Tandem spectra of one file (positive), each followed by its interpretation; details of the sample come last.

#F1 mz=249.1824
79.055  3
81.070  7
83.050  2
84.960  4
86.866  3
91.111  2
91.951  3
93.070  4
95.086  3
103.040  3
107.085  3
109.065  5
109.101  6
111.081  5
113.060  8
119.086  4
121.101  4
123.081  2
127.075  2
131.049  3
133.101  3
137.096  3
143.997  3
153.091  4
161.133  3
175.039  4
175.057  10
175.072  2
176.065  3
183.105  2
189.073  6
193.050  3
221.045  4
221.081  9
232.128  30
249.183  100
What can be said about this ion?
Ion formula C14H26NaO2+; adduct and structure open. This ion alone may not settle the call. It comes off at 597 s.

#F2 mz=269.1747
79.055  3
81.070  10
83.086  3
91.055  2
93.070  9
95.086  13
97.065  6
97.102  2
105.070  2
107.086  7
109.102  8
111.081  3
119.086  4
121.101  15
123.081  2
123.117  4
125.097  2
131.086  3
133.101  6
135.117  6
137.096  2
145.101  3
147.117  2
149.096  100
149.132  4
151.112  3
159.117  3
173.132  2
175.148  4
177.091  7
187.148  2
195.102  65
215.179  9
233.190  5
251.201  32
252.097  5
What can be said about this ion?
Ion C15H25O4+, likely [M+H]+ of C15H24O4; structure open. (p = 0.77). It comes off at 598 s.
Peak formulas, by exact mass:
- 81.070 C6H9+ loss of C9H16O4
- 93.070 C7H9+ loss of C8H16O4
- 95.086 C7H11+ loss of C8H14O4
- 97.065 C6H9O+ loss of C9H16O3
- 107.086 C8H11+ loss of C7H14O4
- 109.102 C8H13+ loss of C7H12O4
- 121.101 C9H13+ loss of C6H12O4
- 123.117 C9H15+ loss of C6H10O4
- 133.101 C10H13+ loss of C5H12O4
- 135.117 C10H15+ loss of C5H10O4
- 149.096 C10H13O+ loss of C5H12O3
- 195.102 C11H15O3+ loss of C4H10O

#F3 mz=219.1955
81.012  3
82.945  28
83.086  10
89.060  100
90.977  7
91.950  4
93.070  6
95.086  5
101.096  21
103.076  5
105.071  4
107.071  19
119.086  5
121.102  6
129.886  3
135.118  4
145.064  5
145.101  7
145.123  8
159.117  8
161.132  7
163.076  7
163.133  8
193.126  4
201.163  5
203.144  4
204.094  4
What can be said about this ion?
Tentatively 1-[2-(2-butoxyethoxy)ethoxy]butane, CCCCOCCOCCOCCCC (C12H26O3, [M+H]+). (p = 0.63). It comes off at 595 s.
Peak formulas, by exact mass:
- 83.086 C6H11+ loss of C6H16O3
- 93.070 C7H9+ loss of C5H18O3
- 95.086 C7H11+ loss of C5H16O3
- 101.096 C6H13O+ loss of C6H14O2
- 103.076 C5H11O2+ loss of C7H16O
- 107.071 C4H11O3+ loss of C8H16
- 121.102 C9H13+ loss of C3H14O3
- 135.118 C10H15+ loss of C2H12O3
- 145.123 C8H17O2+ loss of C4H10O
- 163.133 C8H19O3+ loss of C4H8
Candidates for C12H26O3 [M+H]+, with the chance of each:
- 1-[2-(2-butoxyethoxy)ethoxy]butane, CCCCOCCOCCOCCCC: 0.63
- other: 0.37

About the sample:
Instrument: Q Exactive
Sample metadata: run type: blank; method: positive mode
Dataset: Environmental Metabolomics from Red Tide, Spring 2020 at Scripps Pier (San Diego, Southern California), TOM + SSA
